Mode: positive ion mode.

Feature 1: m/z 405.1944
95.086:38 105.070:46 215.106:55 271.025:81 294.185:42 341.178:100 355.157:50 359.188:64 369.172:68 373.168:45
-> Fragments with one fitting formula: 105.070 C8H9+, 95.086 C7H11+. Retention 45.8 min.

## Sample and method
Organism: Aspergillus wentii
Acquired on: Q Exactive
Data set: FAC-MS A terreus
